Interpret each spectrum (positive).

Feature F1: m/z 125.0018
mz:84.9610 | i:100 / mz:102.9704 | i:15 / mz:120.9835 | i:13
Reads as inorganic or metal-containing ion. (p = 0.80). RT = 0.6 min

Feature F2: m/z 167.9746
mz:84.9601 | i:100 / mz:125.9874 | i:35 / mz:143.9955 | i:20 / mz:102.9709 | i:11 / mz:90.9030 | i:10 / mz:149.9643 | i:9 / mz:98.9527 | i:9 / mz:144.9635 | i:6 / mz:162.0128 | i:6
Reads as inorganic or metal-containing ion. (p = 0.80). RT = 0.7 min

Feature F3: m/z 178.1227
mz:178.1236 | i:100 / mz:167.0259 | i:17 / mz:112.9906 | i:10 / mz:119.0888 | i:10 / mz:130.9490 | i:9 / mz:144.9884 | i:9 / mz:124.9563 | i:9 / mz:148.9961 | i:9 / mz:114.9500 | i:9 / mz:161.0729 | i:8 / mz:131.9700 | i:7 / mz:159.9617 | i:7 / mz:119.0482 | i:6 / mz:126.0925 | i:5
Ion formula probably C11H16NO+. RT = 1.8 min

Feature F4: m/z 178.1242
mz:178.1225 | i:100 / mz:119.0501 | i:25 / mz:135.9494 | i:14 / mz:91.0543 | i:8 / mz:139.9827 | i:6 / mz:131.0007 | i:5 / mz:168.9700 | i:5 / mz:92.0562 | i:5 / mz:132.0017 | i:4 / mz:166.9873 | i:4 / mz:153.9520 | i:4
Precursor loses C3H9N to 119.0501. Small ions: 91.0543 C7H7+. Possible markers: 91.0543 (benzyl or tropylium). No confident formula. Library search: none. RT = 2.2 min

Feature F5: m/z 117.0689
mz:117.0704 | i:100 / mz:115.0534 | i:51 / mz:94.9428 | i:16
Ion formula C9H9+; adduct and structure open. RT = 2.8 min

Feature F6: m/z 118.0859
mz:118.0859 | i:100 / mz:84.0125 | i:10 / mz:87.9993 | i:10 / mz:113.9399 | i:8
Ion formula probably C5H12NO2+. RT = 3.0 min

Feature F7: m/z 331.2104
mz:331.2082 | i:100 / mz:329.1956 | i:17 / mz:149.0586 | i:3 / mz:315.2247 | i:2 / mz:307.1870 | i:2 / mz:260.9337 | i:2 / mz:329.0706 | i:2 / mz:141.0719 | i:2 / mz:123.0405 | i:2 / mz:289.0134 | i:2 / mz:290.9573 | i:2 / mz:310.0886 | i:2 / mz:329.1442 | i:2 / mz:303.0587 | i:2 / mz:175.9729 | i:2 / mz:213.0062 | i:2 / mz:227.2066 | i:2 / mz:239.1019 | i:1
Candidate ion formulas, none certain: C17H31O6+ 0.13. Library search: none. RT = 3.3 min

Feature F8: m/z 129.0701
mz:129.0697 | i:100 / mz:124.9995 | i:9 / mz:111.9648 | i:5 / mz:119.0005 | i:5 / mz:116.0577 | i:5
Ion formula probably C10H9+. RT = 3.5 min

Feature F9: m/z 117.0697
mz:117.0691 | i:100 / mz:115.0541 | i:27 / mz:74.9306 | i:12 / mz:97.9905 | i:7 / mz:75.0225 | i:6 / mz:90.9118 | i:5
Ion formula C9H9+; adduct and structure open. RT = 3.6 min

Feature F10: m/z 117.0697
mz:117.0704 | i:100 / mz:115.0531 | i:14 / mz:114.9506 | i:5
Ion formula C9H9+; adduct and structure open. This scan alone may not settle the call. RT = 3.6 min

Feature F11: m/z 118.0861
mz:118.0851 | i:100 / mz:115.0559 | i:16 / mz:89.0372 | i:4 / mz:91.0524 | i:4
Ion formula C5H12NO2+; adduct and structure open. RT = 3.7 min

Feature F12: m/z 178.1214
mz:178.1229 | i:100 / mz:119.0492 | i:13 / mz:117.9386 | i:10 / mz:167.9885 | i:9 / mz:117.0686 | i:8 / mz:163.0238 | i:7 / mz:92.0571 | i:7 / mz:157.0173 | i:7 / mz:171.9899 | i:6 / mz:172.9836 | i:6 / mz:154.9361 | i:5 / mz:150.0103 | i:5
Ion formula probably C11H16NO+. This scan alone may not settle the call. RT = 3.8 min

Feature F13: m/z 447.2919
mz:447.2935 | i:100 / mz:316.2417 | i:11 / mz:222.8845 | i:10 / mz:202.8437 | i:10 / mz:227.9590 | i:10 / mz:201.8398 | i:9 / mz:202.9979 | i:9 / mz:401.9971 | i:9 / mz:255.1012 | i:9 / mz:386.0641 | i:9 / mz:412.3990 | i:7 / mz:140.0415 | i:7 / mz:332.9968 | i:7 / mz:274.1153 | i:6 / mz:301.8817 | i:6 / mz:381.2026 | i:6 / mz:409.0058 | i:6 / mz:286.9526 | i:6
Ion formula probably C21H44NaO8+. Another ion of the same compound would help confirm this. RT = 4.0 min

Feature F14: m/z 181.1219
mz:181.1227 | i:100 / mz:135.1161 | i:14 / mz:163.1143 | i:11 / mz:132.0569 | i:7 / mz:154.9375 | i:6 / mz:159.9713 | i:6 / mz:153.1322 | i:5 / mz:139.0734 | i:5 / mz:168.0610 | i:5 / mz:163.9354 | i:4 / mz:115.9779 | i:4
Tentatively Dihydroactinidiolide, CC1(C)CCCC2(C)OC(=O)C=C12 (C11H16O2, [M+H]+). RT = 4.1 min

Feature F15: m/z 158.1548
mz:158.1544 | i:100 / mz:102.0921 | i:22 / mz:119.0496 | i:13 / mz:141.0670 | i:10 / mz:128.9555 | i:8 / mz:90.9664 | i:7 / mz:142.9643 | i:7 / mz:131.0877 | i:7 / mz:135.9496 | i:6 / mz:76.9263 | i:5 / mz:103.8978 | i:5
Ion formula probably C9H20NO+. This scan alone may not settle the call. RT = 4.3 min

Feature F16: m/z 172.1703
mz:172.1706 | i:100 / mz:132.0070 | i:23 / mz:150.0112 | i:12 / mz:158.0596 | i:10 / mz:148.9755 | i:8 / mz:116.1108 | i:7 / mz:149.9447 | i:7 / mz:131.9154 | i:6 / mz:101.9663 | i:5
Ion formula probably C10H22NO+. This scan alone may not settle the call. RT = 4.3 min

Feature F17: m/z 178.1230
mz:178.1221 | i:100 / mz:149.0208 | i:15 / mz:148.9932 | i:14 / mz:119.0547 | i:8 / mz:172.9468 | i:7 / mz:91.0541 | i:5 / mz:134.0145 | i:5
Ion formula C11H16NO+; adduct and structure open. This scan alone may not settle the call. RT = 4.6 min

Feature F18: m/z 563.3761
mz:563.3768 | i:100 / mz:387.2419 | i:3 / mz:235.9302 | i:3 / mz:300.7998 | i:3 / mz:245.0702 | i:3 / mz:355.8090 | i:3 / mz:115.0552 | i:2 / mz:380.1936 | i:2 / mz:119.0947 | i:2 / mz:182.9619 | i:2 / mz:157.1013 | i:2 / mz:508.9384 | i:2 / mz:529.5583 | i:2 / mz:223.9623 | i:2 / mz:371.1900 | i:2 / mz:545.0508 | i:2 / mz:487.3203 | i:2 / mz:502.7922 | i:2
Ion formula probably C27H56NaO10+. Another ion of the same compound would help confirm this. RT = 4.7 min

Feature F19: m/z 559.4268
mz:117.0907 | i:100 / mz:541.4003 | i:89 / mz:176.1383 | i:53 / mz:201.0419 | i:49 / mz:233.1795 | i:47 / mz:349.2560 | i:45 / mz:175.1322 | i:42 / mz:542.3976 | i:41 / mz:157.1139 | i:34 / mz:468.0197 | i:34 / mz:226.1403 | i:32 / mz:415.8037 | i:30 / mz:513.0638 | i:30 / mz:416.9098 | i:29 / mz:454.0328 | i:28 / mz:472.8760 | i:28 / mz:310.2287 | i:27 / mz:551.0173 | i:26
Precursor loses NH3 to 542.3976. No confident formula. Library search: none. RT = 4.7 min

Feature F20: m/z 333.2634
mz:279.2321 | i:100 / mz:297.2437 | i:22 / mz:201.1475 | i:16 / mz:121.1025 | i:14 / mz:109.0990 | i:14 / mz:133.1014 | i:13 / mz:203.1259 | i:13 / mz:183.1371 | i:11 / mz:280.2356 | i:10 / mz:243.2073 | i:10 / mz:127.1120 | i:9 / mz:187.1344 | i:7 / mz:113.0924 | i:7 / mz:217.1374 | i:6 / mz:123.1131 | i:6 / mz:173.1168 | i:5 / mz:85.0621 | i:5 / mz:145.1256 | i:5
Likely formula C18H36O5 ([M+H]+, ion C18H37O5+). This scan alone may not settle the call. (p = 0.76). RT = 4.7 min.
Fragment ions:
297.2437 C18H33O3+ loss of 2 H2O
279.2321 C18H31O2+ loss of 3 H2O
201.1475 C11H21O3+ loss of C7H16O2
183.1371 C11H19O2+ loss of C7H18O3
173.1168 C9H17O3+ loss of C9H20O2
133.1014 C10H13+
127.1120 C8H15O+

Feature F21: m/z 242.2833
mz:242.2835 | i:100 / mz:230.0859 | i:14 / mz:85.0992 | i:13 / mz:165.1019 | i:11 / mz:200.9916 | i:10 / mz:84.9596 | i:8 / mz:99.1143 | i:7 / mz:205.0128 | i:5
Ion formula probably C16H36N+. RT = 4.9 min

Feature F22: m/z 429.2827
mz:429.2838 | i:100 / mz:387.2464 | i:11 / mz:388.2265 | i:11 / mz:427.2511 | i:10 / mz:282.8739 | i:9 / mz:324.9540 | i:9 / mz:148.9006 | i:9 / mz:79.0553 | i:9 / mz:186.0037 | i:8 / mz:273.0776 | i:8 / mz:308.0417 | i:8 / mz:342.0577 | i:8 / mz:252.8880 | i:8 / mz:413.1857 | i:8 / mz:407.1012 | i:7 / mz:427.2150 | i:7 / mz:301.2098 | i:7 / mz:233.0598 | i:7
Ion formula probably C21H42NaO7+. Another ion of the same compound would help confirm this. RT = 5.0 min

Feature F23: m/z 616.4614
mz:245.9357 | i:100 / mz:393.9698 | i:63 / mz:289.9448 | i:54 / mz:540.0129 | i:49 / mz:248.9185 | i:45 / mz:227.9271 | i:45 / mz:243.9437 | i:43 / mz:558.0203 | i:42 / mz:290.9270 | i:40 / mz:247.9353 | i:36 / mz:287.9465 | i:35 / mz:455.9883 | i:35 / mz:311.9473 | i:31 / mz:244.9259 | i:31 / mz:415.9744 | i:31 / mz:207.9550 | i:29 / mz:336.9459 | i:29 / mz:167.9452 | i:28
Ion formula probably C30H66NO11+. This scan alone may not settle the call. Much of the strong signal is not assigned to this ion. RT = 5.0 min

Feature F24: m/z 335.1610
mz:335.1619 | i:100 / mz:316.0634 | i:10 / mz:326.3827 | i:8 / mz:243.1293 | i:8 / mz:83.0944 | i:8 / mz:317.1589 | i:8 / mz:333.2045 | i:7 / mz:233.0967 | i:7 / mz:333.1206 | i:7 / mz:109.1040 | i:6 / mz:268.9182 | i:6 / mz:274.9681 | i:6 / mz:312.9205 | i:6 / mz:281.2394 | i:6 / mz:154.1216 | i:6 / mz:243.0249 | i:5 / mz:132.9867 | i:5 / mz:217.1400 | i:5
Ion formula probably C20H24NaO3+. Another ion of the same compound would help confirm this. RT = 5.2 min

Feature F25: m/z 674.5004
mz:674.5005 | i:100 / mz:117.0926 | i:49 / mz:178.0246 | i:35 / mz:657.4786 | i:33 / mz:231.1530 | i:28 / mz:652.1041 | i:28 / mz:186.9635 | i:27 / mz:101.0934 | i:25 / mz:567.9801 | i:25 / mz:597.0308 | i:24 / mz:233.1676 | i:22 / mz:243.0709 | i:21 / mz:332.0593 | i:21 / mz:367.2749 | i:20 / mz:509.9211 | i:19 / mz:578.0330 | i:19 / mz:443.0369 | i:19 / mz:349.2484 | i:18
Ion formula probably C33H72NO12+. This scan alone may not settle the call. Much of the strong signal is not assigned to this ion. RT = 5.3 min

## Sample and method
MS platform: maXis
Study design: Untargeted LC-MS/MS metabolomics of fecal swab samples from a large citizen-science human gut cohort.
Sample metadata: run type: blank
Project: AmericanGut3K dataset
